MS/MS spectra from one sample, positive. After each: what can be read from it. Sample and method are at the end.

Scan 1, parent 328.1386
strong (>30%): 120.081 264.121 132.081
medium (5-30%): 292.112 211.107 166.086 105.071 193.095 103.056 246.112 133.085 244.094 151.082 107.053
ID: Likely formula C15H21NO7 ([M+H]+, ion C15H22NO7+). Likely class: Carboxylic acids and derivatives. It comes off at 32 s.
Fragment ions: m/z 120.081 C8H10N+ | m/z 132.081 C9H10N+ | m/z 166.086 C9H12NO2+ | m/z 244.094 C11H16O6+• | m/z 246.112 C14H16NO3+ (loss of CH6O4)

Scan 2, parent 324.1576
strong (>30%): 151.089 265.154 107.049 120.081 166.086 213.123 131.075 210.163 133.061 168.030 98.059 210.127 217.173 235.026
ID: Low-mass fragments fit 120.081 C8H10N+, 107.049 C7H7O+. Possible markers: 120.081 (phenylalanine immonium). It comes off at 65 s.

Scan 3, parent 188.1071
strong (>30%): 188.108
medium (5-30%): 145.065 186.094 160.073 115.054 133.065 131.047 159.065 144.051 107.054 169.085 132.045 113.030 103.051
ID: Ion formula probably C12H14NO+. It comes off at 100 s.

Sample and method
Organism: Mus musculus
MS platform: impact
Study design: Mouse caecum tissue extracts were profiled by untargeted LC-MS/MS to study metabolites linked to intestinal FXR agonism and colon cancer. Runs include healthy caecum samples, colorectal cancer samples, solvent blanks, wash runs and standard mixes.
Method: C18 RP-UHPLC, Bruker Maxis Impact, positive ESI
Material: caecum tissue
Extract: methanol-water (1:1)
Health: healthy
Study: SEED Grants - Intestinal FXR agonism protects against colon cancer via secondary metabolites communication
